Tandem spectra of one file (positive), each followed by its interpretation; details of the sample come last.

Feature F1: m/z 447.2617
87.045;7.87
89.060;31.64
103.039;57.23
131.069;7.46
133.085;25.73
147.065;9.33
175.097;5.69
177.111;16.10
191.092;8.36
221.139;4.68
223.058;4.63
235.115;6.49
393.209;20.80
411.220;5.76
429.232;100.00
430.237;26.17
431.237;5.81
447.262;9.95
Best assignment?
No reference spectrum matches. No formula scored well. By mass alone: 103.039 C4H7O3+, 89.060 C4H9O2+, 87.045 C4H7O2+. Commonly read as 89.060 (polyethylene glycol unit), though other structures fit. RT 2.7 min.

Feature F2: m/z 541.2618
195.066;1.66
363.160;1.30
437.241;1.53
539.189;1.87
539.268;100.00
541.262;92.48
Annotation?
Ion formula probably C22H46KO12+. This ion alone may not settle the call. RT 2.8 min.

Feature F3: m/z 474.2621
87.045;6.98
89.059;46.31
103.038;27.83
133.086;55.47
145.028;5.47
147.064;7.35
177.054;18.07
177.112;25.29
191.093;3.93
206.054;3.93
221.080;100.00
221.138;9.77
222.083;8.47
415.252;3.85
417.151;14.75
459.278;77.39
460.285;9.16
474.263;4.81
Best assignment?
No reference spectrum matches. No formula scored well. By mass alone: 103.038 C4H7O3+, 89.059 C4H9O2+. Commonly read as 89.059 (polyethylene glycol unit), though other structures fit. RT 2.8 min.

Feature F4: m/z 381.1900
119.081;11.65
225.164;17.32 (C17H21+)
243.172;17.18 (C17H23O+)
253.158;20.23 (C18H21O+)
271.167;41.92 (C18H23O2+)
289.182;31.30
299.166;30.27 (C19H23O3+ loss of CH6O4)
305.175;12.37 (C18H25O4+ loss of C2H4O3)
317.176;100.00 (C19H25O4+ loss of CH2O2 + H2O)
318.178;27.08
335.182;39.31 (C19H27O5+ loss of CH2O2)
345.172;89.94
346.173;17.47
363.179;83.11 (C20H27O6+ loss of H2O)
364.182;16.31
379.155;15.72
379.205;16.02
381.191;49.93 (precursor)
Best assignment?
C20H29O7+; most likely C20H28O7 as [M+H]+. No structure assigned. RT 2.6 min.

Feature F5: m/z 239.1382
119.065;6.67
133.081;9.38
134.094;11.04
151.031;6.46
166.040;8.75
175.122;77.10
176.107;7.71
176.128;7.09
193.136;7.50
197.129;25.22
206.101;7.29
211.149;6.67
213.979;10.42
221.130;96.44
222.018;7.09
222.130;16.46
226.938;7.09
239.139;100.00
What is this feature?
Ion formula C12H19N2O3+; adduct and structure open. A better scan would help confirm this. RT 2.4 min.

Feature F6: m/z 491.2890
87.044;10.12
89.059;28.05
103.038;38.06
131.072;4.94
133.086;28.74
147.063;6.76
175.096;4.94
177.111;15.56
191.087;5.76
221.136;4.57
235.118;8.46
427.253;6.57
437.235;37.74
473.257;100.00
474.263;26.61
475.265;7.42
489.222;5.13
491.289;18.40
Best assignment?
Ion formula probably C28H44O5P+. The call may need more than this one scan. RT 2.8 min.

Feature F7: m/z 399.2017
109.102;12.87 (C8H13+)
119.084;10.69 (C9H11+)
225.161;12.49 (C17H21+)
229.156;10.25
243.170;16.38
253.158;13.84 (C18H21O+)
261.184;12.63 (C17H25O2+)
271.165;40.23
272.172;14.66
289.181;28.78 (C18H25O3+)
299.164;19.59 (C19H23O3+)
317.175;70.02 (C19H25O4+ loss of CH6O4)
318.182;12.19
335.186;11.07 (C19H27O5+ loss of CH2O2 + H2O)
345.169;64.31 (C20H25O5+ loss of 3 H2O)
363.180;50.73 (C20H27O6+ loss of 2 H2O)
381.190;100.00 (C20H29O7+ loss of H2O)
382.190;20.57
Identity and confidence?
C20H31O8+; most likely C20H30O8 as [M+H]+. No structure assigned. RT 2.6 min.

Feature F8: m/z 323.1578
122.060;15.77 (C7H8NO+)
123.043;4.85 (C7H7O2+)
124.075;100.00 (C7H10NO+)
125.061;6.41
130.122;5.63 (C7H16NO+)
136.074;4.24
138.091;4.77 (C8H12NO+)
150.066;5.03
157.025;5.03 (C5H5N2O4+)
165.053;5.98
177.107;6.67
186.119;4.42
190.091;4.16
215.104;4.33
234.101;4.77
306.133;4.94 (C16H20NO5+ loss of NH3)
321.145;9.10
323.162;25.39 (precursor)
Which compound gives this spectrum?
Ion formula probably C16H23N2O5+. A better scan would help confirm this. RT 2.6 min.

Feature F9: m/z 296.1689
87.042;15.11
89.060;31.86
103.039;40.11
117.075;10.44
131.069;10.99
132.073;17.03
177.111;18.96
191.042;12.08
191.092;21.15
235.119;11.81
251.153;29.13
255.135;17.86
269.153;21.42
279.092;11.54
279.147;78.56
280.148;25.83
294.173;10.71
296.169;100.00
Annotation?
Ion formula probably C12H26NO7+. A better scan would help confirm this. RT 2.5 min.

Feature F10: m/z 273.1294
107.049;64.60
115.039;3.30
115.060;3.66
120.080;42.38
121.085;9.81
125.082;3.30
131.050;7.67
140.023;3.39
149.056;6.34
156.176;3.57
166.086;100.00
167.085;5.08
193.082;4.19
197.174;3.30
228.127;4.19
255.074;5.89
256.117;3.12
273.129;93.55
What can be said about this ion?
Ion formula probably C16H18NO3+. The selected precursor is its M+1 isotope peak. RT 2.4 min.

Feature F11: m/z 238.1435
107.086;3.31
113.965;4.28
116.066;2.66
123.065;2.91
125.059;3.07
127.091;2.82
135.043;22.44 (C8H7O2+)
136.047;6.05
147.083;2.58
155.975;3.79
178.879;2.99
179.069;100.00 (C10H11O3+ loss of C3H9N)
180.073;24.05
192.074;2.74
213.016;2.58
219.135;2.74
230.110;2.58
238.142;48.58 (precursor)
What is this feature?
Ion formula probably C13H20NO3+. RT 2.6 min.

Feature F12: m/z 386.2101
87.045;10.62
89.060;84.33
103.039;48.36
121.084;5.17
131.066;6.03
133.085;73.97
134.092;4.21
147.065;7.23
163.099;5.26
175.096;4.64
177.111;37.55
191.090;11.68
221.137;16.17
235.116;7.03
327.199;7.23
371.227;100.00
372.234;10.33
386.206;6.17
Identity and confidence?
Probably not a sample metabolite as such: magnesium adduct ion, MgC13H34N2O9+. RT 2.6 min.

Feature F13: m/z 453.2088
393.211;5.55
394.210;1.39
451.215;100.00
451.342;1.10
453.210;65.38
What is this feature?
Ion formula C18H38KO10+; adduct and structure open. This ion alone may not settle the call. Much of the strong signal is not assigned to this ion. RT 2.6 min.

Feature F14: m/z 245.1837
86.097;100.00 (C5H12N+)
127.037;4.74
132.078;4.74
132.100;8.63 (C6H14NO2+)
161.037;5.58
167.054;9.64
171.018;5.25
183.152;5.41
188.045;6.43
188.129;5.41 (C9H18NO3+ loss of C3H7N)
199.085;9.31
199.173;7.62
205.095;4.91
227.031;6.94
227.085;42.65
228.087;7.45
233.088;6.43
245.185;27.08 (precursor)
What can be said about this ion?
C12H25N2O3+; most likely C12H24N2O3 as [M+H]+. No structure assigned. Class: Carboxylic acids and derivatives. A better scan would help confirm this. RT 2.4 min.
Possible structures for C12H24N2O3 [M+H]+ (probability): Leucylleucine, CC(C)CC(N)C(=O)NC(CC(C)C)C(=O)O: 0.24; H-Leu-Ile-OH, CCC(C)C(NC(=O)C(N)CC(C)C)C(=O)O: 0.05; H-Ile-Leu-OH, CCC(C)C(N)C(=O)NC(CC(C)C)C(=O)O: 0.03; something else: 0.68

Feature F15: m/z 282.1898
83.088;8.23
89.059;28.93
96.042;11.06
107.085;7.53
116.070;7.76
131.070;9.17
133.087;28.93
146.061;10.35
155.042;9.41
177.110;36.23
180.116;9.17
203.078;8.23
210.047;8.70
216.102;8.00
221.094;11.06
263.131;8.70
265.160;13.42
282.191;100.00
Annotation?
Ion formula probably C12H28NO6+. A better scan would help confirm this. RT 2.4 min.

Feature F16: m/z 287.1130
145.074;2.43
146.099;1.22
157.065;1.10 (C11H9O+)
158.080;1.01
170.072;1.61
171.071;1.04
172.086;14.65 (C10H10N3+)
173.108;6.74 (C11H13N2+)
198.066;5.50 (C11H8N3O+ loss of C3H7NO2)
198.103;2.37 (C12H12N3+ loss of C2H3NO3)
199.072;1.15
200.079;2.89
216.075;7.08 (C11H10N3O2+ loss of C3H5NO)
216.111;3.15
229.089;1.09
243.086;20.74 (C12H11N4O2+ loss of C2H4O)
244.104;4.78
287.113;100.00 (precursor)
What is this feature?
Likely 10-(2-hydroxyethyl)-7,8-dimethylbenzo[g]pteridine-2,4-dione, Cc1cc2nc3c(=O)[nH]c(=O)nc-3n(CCO)c2cc1C (C14H14N4O3, [M+H]+). RT 2.7 min.
Possible structures for C14H14N4O3 [M+H]+ (probability): 10-(2-hydroxyethyl)-7,8-dimethylbenzo[g]pteridine-2,4-dione, Cc1cc2nc3c(=O)[nH]c(=O)nc-3n(CCO)c2cc1C: 0.76; something else: 0.24

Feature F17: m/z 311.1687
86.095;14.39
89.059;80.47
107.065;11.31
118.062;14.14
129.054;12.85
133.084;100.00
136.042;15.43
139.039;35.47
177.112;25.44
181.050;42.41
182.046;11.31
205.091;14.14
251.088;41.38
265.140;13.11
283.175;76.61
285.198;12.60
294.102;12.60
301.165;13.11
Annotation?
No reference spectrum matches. No formula scored well. By mass alone: 89.059 C4H9O2+, 86.095 C5H12N+. Commonly read as 89.059 (polyethylene glycol unit), though other structures fit. RT 2.5 min.

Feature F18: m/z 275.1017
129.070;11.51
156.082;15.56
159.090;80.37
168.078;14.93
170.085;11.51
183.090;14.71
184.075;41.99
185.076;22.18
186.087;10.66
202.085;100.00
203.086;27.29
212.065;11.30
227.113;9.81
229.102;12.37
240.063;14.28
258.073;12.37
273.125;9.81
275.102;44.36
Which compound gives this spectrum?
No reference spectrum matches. Candidate ion formulas, none certain: C14H15N2O4+ 0.92. Top candidate: [M+H]+ of C14H14N2O4. Under C14H15N2O4+: main product ions: 240.063 C14H10NO3+, 202.085 C12H12NO2+, 184.075 C12H10NO+, 183.090 C12H11N2+, 159.090 C10H11N2+, 129.070 C10H9+. Precursor loses H2O + NH3 to 240.063. RT 2.5 min.

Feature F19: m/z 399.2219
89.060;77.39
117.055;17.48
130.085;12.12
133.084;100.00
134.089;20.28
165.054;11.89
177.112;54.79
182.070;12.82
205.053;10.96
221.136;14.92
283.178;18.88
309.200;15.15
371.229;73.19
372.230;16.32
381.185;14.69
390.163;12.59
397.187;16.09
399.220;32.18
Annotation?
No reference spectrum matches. No formula scored well. By mass alone: 89.060 C4H9O2+. Commonly read as 89.060 (polyethylene glycol unit), though other structures fit. RT 2.8 min.

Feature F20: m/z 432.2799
87.044;2.01
89.060;34.79 (C4H9O2+ from *CCOCCO)
90.063;1.83
133.085;33.91 (C6H13O3+ from *CCOCCOCCO)
134.088;2.43
177.111;16.92 (C8H17O4+ from *CCOCCOCCOCCO)
178.115;1.28
221.138;5.45 (C10H21O5+ from *CCOCCOCCOCCOCCO)
227.103;2.54
265.163;2.48
283.175;1.49
309.188;1.19
327.199;3.00
371.227;3.31
415.253;100.00 (C18H39O10+ loss of NH3)
416.256;18.32
417.259;3.45
432.280;33.18 (precursor)
What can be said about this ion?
Likely Nonaethylene glycol, OCCOCCOCCOCCOCCOCCOCCOCCOCCO (C18H38O10, [M+NH4]+). Class: Organooxygen compounds. RT 2.6 min.
Possible structures for C18H38O10 [M+NH4]+ (probability): Nonaethylene glycol, OCCOCCOCCOCCOCCOCCOCCOCCOCCO: 0.87; something else: 0.13

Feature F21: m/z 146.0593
77.042;2.24
117.061;1.88
128.048;18.09 (C9H6N+ loss of H2O)
129.045;1.51
130.069;1.45
136.017;2.24
140.028;1.39
146.059;100.00 (precursor)
Annotation?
Ion formula C9H8NO+; adduct and structure open. A better scan would help confirm this. RT 2.5 min.

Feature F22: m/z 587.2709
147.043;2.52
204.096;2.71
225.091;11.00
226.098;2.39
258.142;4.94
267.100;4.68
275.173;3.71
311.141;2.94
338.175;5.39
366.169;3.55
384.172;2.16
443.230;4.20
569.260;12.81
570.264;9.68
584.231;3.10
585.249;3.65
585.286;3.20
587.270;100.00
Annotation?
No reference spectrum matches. Candidate ion formulas, none certain: C29H39N4O9+ 0.20. Precursor loses H2O to 569.260. RT 2.8 min.

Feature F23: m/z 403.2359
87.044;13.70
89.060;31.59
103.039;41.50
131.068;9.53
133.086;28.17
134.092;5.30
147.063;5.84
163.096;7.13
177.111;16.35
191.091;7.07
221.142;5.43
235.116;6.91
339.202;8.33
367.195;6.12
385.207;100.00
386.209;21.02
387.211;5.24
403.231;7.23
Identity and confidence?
Probably not a sample metabolite as such: magnesium adduct ion, MgC14H36N4O6Na+. RT 2.5 min.

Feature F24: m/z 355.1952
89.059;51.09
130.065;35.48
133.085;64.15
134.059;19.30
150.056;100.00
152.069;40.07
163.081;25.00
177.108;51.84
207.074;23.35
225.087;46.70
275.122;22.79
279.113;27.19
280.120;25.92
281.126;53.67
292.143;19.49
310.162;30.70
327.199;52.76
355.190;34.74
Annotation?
Ion formula probably C15H31O9+. A better scan would help confirm this. RT 2.7 min.

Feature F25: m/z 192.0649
128.050;4.98 (C9H6N+ loss of CH2O2 + H2O)
132.044;2.49
146.060;100.00 (C9H8NO+ loss of CH2O2)
147.063;5.92
174.054;41.58 (C10H8NO2+ loss of H2O)
175.057;4.49
192.065;21.12 (precursor)
Annotation?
Likely (2-oxo-2,3-dihydro-1H-indol-3-yl)acetic acid, O=C(O)CC1C(O)=Nc2ccccc21 (C10H9NO3, [M+H]+). Class: Indoles and derivatives. RT 2.5 min.
Possible structures for C10H9NO3 [M+H]+ (probability): (2-oxo-2,3-dihydro-1H-indol-3-yl)acetic acid, O=C(O)CC1C(O)=Nc2ccccc21: 0.78; 4-hydroxy-1,2-dihydroquinoline-2-carboxylic acid, O=C(O)C1C=C(O)c2ccccc2N1: 0.03; something else: 0.19

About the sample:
Sample origin: Homo sapiens
Acquired on: maXis impact HD
Preparation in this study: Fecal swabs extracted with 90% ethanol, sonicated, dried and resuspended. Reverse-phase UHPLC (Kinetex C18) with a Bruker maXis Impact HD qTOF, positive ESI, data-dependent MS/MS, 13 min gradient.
Extract: 90% ethanol-water
Method: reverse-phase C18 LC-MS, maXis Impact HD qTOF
Material: stool (fecal swab)
Title: American Gut Phase 1 - Metabolomics
Accession: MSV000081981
